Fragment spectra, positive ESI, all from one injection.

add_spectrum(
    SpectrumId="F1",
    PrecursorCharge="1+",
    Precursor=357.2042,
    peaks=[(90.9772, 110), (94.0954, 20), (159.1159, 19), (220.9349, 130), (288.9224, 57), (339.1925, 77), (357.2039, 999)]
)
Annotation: Tentative composition C20H30NaO4+. This scan alone may not settle the call. RT 291 s.

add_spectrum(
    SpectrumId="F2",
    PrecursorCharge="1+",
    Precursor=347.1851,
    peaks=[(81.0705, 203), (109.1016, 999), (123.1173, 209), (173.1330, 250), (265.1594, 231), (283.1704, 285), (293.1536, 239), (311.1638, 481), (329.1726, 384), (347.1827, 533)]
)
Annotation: Losses from the precursor: 2 H2O to 311.1638, 3 H2O to 293.1536, CH2O2 + H2O to 283.1704. By mass alone: 173.1330 C13H17+, 123.1173 C9H15+, 109.1016 C8H13+, 81.0705 C6H9+. No confident formula. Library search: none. RT 299 s.

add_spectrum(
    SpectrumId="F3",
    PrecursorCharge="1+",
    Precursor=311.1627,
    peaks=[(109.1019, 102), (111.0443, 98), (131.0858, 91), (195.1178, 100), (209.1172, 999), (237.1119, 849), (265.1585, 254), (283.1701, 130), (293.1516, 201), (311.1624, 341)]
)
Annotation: Losses from the precursor: CH2O2 to 265.1585. By mass alone: 131.0858 C10H11+, 111.0443 C6H7O2+, 109.1019 C8H13+. No confident formula. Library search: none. RT 305 s.

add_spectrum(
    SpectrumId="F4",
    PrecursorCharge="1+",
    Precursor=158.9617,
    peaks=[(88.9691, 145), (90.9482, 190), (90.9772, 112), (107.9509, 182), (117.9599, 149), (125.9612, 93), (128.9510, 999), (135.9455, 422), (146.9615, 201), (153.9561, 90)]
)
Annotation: Reads as inorganic or metal-containing ion. RT 278 s.

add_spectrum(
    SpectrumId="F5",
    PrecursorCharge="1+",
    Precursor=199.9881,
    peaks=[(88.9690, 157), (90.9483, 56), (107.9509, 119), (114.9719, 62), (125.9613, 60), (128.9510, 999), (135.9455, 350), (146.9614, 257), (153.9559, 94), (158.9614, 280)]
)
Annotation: Reads as inorganic or metal-containing ion. RT 286 s.

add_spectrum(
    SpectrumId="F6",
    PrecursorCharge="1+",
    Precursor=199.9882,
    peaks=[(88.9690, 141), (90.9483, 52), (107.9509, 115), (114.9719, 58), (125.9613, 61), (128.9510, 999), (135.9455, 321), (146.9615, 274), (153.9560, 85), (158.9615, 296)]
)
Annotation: Reads as inorganic or metal-containing ion. RT 270 s.

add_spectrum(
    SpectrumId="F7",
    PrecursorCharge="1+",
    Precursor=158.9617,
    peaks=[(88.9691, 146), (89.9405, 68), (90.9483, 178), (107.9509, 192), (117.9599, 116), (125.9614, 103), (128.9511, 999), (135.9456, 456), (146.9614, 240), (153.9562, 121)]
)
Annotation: Reads as inorganic or metal-containing ion. RT 252 s.

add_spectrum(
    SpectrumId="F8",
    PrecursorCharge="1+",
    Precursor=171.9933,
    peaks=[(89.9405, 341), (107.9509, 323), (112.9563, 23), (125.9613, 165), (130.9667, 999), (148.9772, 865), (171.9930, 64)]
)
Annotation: Reads as inorganic or metal-containing ion. RT 255 s.

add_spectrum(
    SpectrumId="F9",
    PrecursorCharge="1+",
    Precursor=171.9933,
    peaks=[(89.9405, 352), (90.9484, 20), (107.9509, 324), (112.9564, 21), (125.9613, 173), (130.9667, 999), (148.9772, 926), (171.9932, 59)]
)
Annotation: Reads as inorganic or metal-containing ion. RT 266 s.

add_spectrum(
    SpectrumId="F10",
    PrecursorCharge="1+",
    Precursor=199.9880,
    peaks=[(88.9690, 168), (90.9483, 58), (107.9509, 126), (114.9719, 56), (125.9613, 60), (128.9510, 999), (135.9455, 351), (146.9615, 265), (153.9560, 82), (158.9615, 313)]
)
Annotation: Reads as inorganic or metal-containing ion. RT 276 s.

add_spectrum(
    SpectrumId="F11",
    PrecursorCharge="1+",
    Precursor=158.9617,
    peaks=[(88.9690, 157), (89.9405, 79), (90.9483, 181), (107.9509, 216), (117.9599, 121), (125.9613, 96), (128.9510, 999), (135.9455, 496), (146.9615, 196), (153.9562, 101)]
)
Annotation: Reads as inorganic or metal-containing ion. RT 257 s.

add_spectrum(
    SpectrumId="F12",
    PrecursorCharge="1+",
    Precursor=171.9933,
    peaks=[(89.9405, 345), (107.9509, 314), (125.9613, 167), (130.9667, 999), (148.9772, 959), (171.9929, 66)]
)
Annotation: Reads as inorganic or metal-containing ion. RT 260 s.

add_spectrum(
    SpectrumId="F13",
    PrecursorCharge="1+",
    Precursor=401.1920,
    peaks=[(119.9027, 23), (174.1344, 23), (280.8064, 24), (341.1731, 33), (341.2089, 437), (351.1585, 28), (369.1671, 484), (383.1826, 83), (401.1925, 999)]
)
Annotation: Losses from the precursor: H2O to 383.1826, CH4O to 369.1671. Tentative formulas, best first: C18H29N2O8+ 0.88. The first would be C18H28N2O8 as [M+H]+. If C18H29N2O8+: main product ions: 383.1826 C18H27N2O7+, 369.1671 C17H25N2O7+, 341.1731 C16H25N2O6+. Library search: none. RT 306 s.

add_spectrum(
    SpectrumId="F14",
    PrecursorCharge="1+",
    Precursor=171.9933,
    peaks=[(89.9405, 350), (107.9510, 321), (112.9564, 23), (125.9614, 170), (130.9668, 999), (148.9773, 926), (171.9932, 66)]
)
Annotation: Reads as inorganic or metal-containing ion. RT 245 s.

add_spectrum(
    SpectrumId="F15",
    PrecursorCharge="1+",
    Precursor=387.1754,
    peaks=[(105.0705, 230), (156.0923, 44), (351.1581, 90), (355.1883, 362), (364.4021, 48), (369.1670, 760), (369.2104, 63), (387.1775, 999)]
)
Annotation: Tentative formulas, best first: C17H27N2O8+ 0.53. The first would be C17H26N2O8 as [M+H]+. If C17H27N2O8+: peaks explained: 369.1670 C17H25N2O7+, 105.0705 C8H9+. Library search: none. RT 302 s.

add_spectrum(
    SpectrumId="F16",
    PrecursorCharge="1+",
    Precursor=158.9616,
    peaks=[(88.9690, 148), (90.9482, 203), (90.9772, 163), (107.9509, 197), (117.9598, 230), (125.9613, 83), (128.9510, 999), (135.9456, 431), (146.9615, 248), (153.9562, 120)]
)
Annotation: Reads as inorganic or metal-containing ion. RT 298 s.

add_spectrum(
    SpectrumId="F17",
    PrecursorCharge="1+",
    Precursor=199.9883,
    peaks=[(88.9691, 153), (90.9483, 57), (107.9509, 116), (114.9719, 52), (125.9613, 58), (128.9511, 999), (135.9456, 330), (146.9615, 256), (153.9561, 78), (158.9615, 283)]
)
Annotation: Reads as inorganic or metal-containing ion. RT 249 s.

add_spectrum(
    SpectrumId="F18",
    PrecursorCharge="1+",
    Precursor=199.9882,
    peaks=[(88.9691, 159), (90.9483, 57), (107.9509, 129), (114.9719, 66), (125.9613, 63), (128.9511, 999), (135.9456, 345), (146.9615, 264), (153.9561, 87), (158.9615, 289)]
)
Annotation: Reads as inorganic or metal-containing ion. RT 281 s.

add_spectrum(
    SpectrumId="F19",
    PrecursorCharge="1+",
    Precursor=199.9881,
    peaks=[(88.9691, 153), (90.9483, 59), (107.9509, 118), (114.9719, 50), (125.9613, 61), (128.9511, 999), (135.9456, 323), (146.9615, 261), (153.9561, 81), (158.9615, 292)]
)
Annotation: Reads as inorganic or metal-containing ion. RT 300 s.

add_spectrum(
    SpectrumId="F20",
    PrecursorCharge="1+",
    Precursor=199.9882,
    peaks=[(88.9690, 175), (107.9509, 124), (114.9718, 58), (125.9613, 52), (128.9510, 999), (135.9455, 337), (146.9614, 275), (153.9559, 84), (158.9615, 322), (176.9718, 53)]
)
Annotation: Reads as inorganic or metal-containing ion. RT 305 s.

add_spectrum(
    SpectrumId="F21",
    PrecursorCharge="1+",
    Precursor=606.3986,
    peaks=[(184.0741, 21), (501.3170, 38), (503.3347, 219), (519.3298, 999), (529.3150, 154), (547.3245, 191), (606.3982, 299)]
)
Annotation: Tentative formulas, best first: C32H57NNaO8+ 0.41. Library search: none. RT 277 s.

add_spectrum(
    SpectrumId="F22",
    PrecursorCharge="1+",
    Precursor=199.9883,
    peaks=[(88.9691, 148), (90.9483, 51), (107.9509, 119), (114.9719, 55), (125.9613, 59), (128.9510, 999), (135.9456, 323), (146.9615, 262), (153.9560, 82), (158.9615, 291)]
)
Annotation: Reads as inorganic or metal-containing ion. RT 265 s.

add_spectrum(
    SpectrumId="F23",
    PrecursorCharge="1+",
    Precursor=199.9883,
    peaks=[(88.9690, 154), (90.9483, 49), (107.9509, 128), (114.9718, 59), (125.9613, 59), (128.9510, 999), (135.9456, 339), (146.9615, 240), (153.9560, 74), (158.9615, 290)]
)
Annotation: Reads as inorganic or metal-containing ion. RT 254 s.

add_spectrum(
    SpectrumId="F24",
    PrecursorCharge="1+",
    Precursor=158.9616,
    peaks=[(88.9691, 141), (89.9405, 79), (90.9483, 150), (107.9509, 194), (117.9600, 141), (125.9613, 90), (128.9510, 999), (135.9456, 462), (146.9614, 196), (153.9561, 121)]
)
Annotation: Reads as inorganic or metal-containing ion. RT 267 s.

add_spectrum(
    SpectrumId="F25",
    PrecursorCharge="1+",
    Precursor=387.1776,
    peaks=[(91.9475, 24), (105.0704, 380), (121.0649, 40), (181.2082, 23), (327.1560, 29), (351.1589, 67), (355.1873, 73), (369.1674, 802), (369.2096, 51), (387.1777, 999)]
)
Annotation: Tentative composition C20H28NaO6+. This scan alone may not settle the call. RT 299 s.
Peak formulas, by exact mass: 387.1777: C20H28NaO6+ (precursor); 369.1674: C20H26NaO5+ (H2O lost); 121.0649: C8H9O+; 105.0704: C8H9+

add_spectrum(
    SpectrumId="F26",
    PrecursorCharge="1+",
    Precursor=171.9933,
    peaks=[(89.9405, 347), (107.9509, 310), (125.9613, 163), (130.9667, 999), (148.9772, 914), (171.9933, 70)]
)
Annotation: Reads as inorganic or metal-containing ion. RT 250 s.

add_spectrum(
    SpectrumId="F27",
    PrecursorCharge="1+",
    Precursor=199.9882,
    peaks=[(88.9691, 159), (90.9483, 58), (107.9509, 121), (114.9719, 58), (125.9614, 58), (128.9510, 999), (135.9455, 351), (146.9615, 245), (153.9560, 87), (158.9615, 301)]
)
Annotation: Reads as inorganic or metal-containing ion. RT 260 s.

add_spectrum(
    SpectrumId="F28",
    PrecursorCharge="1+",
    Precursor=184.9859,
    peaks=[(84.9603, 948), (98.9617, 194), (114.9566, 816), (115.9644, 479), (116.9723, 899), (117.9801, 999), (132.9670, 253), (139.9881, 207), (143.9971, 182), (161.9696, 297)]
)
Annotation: Reads as inorganic or metal-containing ion. RT 287 s.

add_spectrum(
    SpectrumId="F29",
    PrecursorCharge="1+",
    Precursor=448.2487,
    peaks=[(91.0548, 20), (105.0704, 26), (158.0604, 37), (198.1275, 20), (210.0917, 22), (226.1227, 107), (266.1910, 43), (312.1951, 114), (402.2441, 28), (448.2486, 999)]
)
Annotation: Tentative composition C28H34NO4+. RT 296 s.
Candidates for C28H33NO4 [M+H]+, with the chance of each: C=C1CC23CC4C5C6(C)CC(OC(=O)Cc7ccccc7)CC57C(C2C(O)C(O)C1C37)N4C6: 29%; other: 71%
Peak formulas, by exact mass: 448.2486: C28H34NO4+ (precursor); 402.2441: C27H32NO2+ (CH2O2 lost); 266.1910: C19H24N+; 226.1227: C15H16NO+; 210.0917: C14H12NO+; 198.1275: C14H16N+; 158.0604: C10H8NO+; 105.0704: C8H9+; 91.0548: C7H7+

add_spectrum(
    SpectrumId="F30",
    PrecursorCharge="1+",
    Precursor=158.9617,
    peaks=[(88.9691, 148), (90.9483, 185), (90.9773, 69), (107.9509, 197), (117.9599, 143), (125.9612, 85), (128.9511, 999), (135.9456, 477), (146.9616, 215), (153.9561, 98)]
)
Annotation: Reads as inorganic or metal-containing ion. RT 262 s.

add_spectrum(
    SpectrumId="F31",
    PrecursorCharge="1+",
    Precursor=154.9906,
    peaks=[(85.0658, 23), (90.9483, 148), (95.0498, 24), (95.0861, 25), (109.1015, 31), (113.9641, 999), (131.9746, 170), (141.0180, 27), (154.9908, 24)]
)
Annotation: Probably not a sample metabolite as such: iron adduct ion, FeC4H7N2O+. RT 247 s.

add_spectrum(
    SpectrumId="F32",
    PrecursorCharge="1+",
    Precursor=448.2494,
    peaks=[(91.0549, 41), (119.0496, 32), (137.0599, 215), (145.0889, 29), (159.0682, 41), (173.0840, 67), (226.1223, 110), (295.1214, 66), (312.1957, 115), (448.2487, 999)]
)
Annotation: Tentative composition C28H34NO4+. Another ion of the same compound would help confirm this. RT 305 s.
Peak formulas, by exact mass: 448.2487: C28H34NO4+ (precursor); 295.1214: C18H17NO3+•; 173.0840: C11H11NO+•; 159.0682: C10H9NO+•; 145.0889: C10H11N+•; 137.0599: C8H9O2+; 119.0496: C8H7O+; 91.0549: C7H7+

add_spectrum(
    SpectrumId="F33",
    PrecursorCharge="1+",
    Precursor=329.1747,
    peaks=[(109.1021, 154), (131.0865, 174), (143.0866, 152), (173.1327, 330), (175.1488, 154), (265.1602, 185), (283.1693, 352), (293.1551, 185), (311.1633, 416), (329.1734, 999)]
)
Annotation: Losses from the precursor: 2 H2O to 293.1551, CH2O2 to 283.1693, CH2O2 + H2O to 265.1602. By mass alone: 173.1327 C13H17+, 143.0866 C11H11+, 131.0865 C10H11+, 109.1021 C8H13+. No confident formula. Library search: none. RT 286 s.

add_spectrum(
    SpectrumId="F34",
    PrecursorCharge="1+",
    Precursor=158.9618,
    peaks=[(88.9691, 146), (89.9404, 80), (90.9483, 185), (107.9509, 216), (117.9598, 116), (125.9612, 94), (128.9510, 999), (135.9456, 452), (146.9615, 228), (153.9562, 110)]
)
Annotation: Reads as inorganic or metal-containing ion. RT 247 s.

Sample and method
Organism or sample type: Stachytarpheta cayennensis
Mass spectrometer: Q Exactive
Material: plant
Extract: methanol-water (4:1)
Method: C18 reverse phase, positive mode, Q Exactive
Latitude and longitude as deposited: 21.64 N, 158.07 W
Study: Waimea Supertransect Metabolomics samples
